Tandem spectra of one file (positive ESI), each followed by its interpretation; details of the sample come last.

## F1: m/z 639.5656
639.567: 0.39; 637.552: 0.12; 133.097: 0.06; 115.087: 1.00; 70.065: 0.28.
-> Ion C38H75N2O5+, likely [M+H]+ of C38H74N2O5; structure open. Class: Carboxylic acids and derivatives. tR 22.2 min.
Candidates for C38H74N2O5 [M+H]+, with the chance of each: CCCCCCCCCCCCCCCCC(=O)OC(CCCCCCCCCCCCC)CC(=O)NC(CCCN)C(=O)O (in silico) 0.08; CCCCCCCCCCCCCCCCC(=O)OC(CCCCCCCC)CCCCCCC(=O)NC(CCCN)C(=O)O 0.03; CC(C)CCCCCCCCCCCCCC(=O)OC(CCCCCCCCCCC(C)C)CC(=O)NC(CCCN)C(=O)O (in silico) 0.03; other 0.86
Peak formulas, by exact mass: 70.065 C4H8N+; 115.087 C5H11N2O+; 133.097 C5H13N2O2+; 639.567 C38H75N2O5+ (precursor)

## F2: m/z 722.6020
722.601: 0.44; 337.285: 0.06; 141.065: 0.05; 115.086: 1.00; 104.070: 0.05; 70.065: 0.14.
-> Fragments with one fitting formula: 141.065 C6H9N2O2+, 115.086 C5H11N2O+, 70.065 C4H8N+. tR 22.3 min.

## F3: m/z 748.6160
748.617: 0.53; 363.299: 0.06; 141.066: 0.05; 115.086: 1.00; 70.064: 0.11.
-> Fragments with one fitting formula: 141.066 C6H9N2O2+, 115.086 C5H11N2O+. tR 22.4 min.

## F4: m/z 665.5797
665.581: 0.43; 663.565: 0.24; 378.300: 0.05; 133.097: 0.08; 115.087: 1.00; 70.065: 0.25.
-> [M+H]+ of C40H76N2O5; a weak lead is CCCCCCCCCC=CCCCCCCCCCC(=O)OC(CCCCCC)CCCCCCC(=O)NC(CCCN)C(=O)O or something close to it. Class: Carboxylic acids and derivatives. tR 22.6 min.
Peak formulas, by exact mass: 70.065 C4H8N+; 115.087 C5H11N2O+; 133.097 C5H13N2O2+; 378.300 C23H40NO3+; 665.581 C40H77N2O5+ (precursor)

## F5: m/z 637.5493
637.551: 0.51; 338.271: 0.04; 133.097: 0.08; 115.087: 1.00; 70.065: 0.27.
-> Ion C38H73N2O5+, likely [M+H]+ of C38H72N2O5; structure open. tR 22.6 min.
Candidates for C38H72N2O5 [M+H]+, with the chance of each: CCCCCCCCC=CCCCCCCCC(=O)OC(CCCCCCC)CCCCCCC(=O)NC(CCCN)C(=O)O 0.12; CCCCCCC=CCCCCCCCC(=O)OC(CCCCCCCC)CCCCCCCC(=O)NC(CCCN)C(=O)O 0.04; CCCCCCCCC=CCCCCCCCC(=O)OC(CCCCCCCCCCCC)CC(=O)NC(CCCN)C(=O)O (in silico) 0.04; CCCCCCCCC=CCCCCCCCCCC(=O)OC(CCCCCC)CCCCCC(=O)NC(CCCN)C(=O)O 0.03; other 0.77
Peak formulas, by exact mass: 70.065 C4H8N+; 115.087 C5H11N2O+; 133.097 C5H13N2O2+; 637.551 C38H73N2O5+ (precursor)

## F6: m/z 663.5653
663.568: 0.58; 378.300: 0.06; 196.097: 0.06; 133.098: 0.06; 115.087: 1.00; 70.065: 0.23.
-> [M+H]+ of C40H74N2O5; a weak lead is CCCCCCCC=CCCCCCCCC(=O)OC(C=CCCCCCCCC)CCCCCCC(=O)NC(CCCN)C(=O)O or something close to it. tR 22.9 min.
Candidates for C40H74N2O5 [M+H]+, with the chance of each: CCCCCCCC=CCCCCCCCC(=O)OC(C=CCCCCCCCC)CCCCCCC(=O)NC(CCCN)C(=O)O 0.09; CCCCCC=CCC=CCCCCCCCC(=O)OC(CCCCCCCC)CCCCCCCC(=O)NC(CCCN)C(=O)O 0.07; CCCCC=CCC=CC(CCCCCCC(=O)NC(CCCN)C(=O)O)OC(=O)CCCCCCCCCCCCCCCCC 0.06; CCCCCC=CCC=CCCCCCCCCCC(=O)OC(CCCCCCC)CCCCCCC(=O)NC(CCCN)C(=O)O 0.06; CCCCCCC=CCC=CCCCCCCCC(=O)OC(CCCCCCCC)CCCCCCC(=O)NC(CCCN)C(=O)O 0.05; other 0.67
Peak formulas, by exact mass: 70.065 C4H8N+; 115.087 C5H11N2O+; 133.098 C5H13N2O2+; 196.097 C10H14NO3+; 378.300 C23H40NO3+; 663.568 C40H75N2O5+ (precursor)

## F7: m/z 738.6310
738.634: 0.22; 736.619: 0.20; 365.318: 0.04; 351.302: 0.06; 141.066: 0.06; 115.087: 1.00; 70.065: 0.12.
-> Fragments with one fitting formula: 141.066 C6H9N2O2+, 115.087 C5H11N2O+, 70.065 C4H8N+. tR 22.9 min.

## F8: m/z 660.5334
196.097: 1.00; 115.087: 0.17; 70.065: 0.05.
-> Ion formula probably C44H70NO3+. tR 23.0 min.
Candidates for C44H69NO3 [M+H]+, with the chance of each: COc1c(C)c(CC=C(C)CCC=C(C)CCC=C(C)CCC=C(C)CCC=C(C)CCC=C(C)CCC=C(C)C)c(O)c(OC)c1N (in silico) 0.10; CNc1c(O)c(C)c(CC=C(C)CCC=C(C)CCC=C(C)CCC=C(C)CCC=C(C)CCC=C(C)CCC=C(C)C)c(O)c1OC (in silico) 0.05; other 0.85
Peak formulas, by exact mass: 70.065 C4H8N+; 196.097 C10H14NO3+

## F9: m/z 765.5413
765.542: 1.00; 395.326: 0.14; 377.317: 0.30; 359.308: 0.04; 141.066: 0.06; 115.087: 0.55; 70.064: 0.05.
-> Fragments with one fitting formula: 141.066 C6H9N2O2+, 115.087 C5H11N2O+. tR 23.1 min.

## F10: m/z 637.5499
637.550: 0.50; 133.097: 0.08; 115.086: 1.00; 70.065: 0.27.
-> Ion C38H73N2O5+, likely [M+H]+ of C38H72N2O5; structure open. Class: Carboxylic acids and derivatives. tR 23.1 min.
Candidates for C38H72N2O5 [M+H]+, with the chance of each: CCCCCCCCC=CCCCCCCCC(=O)OC(CCCCCCC)CCCCCCC(=O)NC(CCCN)C(=O)O 0.12; CCCCCCC=CCCCCCCCC(=O)OC(CCCCCCCC)CCCCCCCC(=O)NC(CCCN)C(=O)O 0.04; CCCCCCCCC=CCCCCCCCC(=O)OC(CCCCCCCCCCCC)CC(=O)NC(CCCN)C(=O)O (in silico) 0.04; CCCCCCCCC=CCCCCCCCCCC(=O)OC(CCCCCC)CCCCCC(=O)NC(CCCN)C(=O)O 0.03; other 0.77
Peak formulas, by exact mass: 70.065 C4H8N+; 115.086 C5H11N2O+; 133.097 C5H13N2O2+; 637.550 C38H73N2O5+ (precursor)

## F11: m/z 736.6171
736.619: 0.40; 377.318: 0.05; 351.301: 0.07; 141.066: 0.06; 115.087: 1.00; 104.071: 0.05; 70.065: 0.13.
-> Fragments with one fitting formula: 141.066 C6H9N2O2+, 115.087 C5H11N2O+, 70.065 C4H8N+. tR 23.4 min.

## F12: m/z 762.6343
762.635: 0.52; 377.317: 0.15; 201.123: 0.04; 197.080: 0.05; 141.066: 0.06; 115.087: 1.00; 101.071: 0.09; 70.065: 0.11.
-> Fragments with one fitting formula: 141.066 C6H9N2O2+, 115.087 C5H11N2O+, 101.071 C4H9N2O+, 70.065 C4H8N+. tR 23.4 min.

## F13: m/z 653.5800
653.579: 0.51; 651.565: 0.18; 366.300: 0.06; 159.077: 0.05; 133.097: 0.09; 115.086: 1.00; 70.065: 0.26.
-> Ion C39H77N2O5+, likely [M+H]+ of C39H76N2O5; structure open. Class: Carboxylic acids and derivatives. tR 23.5 min.
Candidates for C39H76N2O5 [M+H]+, with the chance of each: CCCCCCCCCCCCCCCCC(=O)OC(CCCCCCCCCCCCCC)CC(=O)NC(CCCN)C(=O)O 0.15; CC(C)CCCCCCCCCCCCCC(=O)OC(CCCCCCCCCCCC(C)C)CC(=O)NC(CCCN)C(=O)O (in silico) 0.06; CCCCCCCCCCCCCCCCC(=O)OC(CCCCCCCC)CCCCCCCC(=O)NC(CCCN)C(=O)O 0.03; other 0.76
Peak formulas, by exact mass: 70.065 C4H8N+; 115.086 C5H11N2O+; 133.097 C5H13N2O2+; 159.077 C6H11N2O3+; 366.300 C22H40NO3+; 653.579 C39H77N2O5+ (precursor)

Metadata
Species: Vibrio
Instrument: impact II
Extract: Wet
Strain: MCA32
Medium: agar
Project: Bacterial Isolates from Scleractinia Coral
